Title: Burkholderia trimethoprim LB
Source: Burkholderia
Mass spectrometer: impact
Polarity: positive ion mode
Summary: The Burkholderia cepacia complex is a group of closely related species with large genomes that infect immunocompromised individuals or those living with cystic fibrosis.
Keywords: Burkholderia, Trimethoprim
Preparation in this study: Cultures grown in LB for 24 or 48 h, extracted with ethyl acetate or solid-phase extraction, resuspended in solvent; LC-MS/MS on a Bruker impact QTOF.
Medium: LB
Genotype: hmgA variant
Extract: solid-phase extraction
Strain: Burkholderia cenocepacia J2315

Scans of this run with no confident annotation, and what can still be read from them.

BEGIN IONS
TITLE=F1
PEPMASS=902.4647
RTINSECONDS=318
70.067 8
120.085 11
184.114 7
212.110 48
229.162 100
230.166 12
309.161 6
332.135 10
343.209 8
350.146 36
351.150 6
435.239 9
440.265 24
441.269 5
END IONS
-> The ion is C42H64N9O13+. This scan alone may not settle the call.

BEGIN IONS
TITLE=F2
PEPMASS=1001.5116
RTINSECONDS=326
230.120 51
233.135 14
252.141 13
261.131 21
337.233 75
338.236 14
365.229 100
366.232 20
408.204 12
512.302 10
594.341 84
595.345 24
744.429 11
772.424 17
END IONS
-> C50H69N10O12+; most likely C50H68N10O12 as [M+H]+. No structure assigned. Class: Carboxylic acids and derivatives. This scan alone may not settle the call.
Peak assignments: 233.135 C7H17N6O3+ | 261.131 C8H17N6O4+ | 337.233 C15H33N2O6+
Candidates for C50H68N10O12 [M+H]+, with the chance of each: CCC(C)C(NC(=O)C1CCCN1C(=O)CNC(=O)C1CCCN1C(=O)C(Cc1ccccc1)NC(=O)C1CCCN1C(=O)C(N)Cc1ccc(O)cc1)C(=O)N1CCCC1C(=O)NC(CC(N)=O)C(=O)O, p=0.31 | other, p=0.69

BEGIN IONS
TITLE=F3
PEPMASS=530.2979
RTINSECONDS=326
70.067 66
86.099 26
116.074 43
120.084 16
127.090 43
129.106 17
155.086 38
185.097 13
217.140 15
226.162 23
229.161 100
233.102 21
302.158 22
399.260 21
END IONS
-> The ion is C27H40N5O6+. This scan alone may not settle the call. Much of the strong signal is not assigned to this ion.

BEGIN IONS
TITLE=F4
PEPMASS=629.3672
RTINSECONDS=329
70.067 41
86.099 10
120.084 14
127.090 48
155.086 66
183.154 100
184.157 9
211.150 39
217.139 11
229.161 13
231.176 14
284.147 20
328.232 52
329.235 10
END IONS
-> The ion is C32H49N6O7+. This scan alone may not settle the call.

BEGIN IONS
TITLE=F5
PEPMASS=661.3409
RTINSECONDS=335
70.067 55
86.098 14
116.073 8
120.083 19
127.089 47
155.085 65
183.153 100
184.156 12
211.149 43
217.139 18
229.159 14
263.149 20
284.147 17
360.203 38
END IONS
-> C32H49N6O7S+; most likely C32H48N6O7S as [M+H]+. No structure assigned.

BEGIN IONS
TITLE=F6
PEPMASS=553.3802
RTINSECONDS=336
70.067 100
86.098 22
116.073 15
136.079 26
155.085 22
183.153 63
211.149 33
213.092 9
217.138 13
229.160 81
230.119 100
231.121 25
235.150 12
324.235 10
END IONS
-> The ion is C28H50N5O6+. The selected precursor is its M+1 isotope peak.

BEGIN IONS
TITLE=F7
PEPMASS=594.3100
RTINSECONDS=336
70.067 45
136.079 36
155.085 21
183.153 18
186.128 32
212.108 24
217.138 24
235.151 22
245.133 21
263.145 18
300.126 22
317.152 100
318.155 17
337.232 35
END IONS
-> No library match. No confident formula. Fragments with one fitting formula: 155.085 C12H11+.

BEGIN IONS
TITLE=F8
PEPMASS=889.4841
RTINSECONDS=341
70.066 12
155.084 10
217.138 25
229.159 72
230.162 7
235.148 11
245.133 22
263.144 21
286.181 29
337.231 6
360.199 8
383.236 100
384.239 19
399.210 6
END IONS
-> Tentatively CCC(C)C(NC(=O)C1CCCN1C(=O)CNC(=O)C1CCCN1C(=O)C(Cc1ccccc1)NC(=O)C1CCCN1C(=O)C(Cc1ccc(O)cc1)NC(=O)C(N)C(C)C)C(=O)O or a related isomer (C46H64N8O10, [M+H]+). Class: Carboxylic acids and derivatives.
Peak assignments: 229.159 C16H21O+ | 235.148 C18H19+ | 337.231 C11H29N8O4+
Candidates for C46H64N8O10 [M+H]+, with the chance of each: CCC(C)C(NC(=O)C1CCCN1C(=O)CNC(=O)C1CCCN1C(=O)C(Cc1ccccc1)NC(=O)C1CCCN1C(=O)C(Cc1ccc(O)cc1)NC(=O)C(N)C(C)C)C(=O)O, p=0.34 | CCC(C)C(NC(=O)C1CCCN1C(=O)CNC(=O)C1CCCN1C(=O)C(Cc1ccccc1)NC(=O)C1CCCN1C(=O)C(NC(=O)C(N)Cc1ccc(O)cc1)C(C)C)C(=O)O (in silico), p=0.03 | other, p=0.63
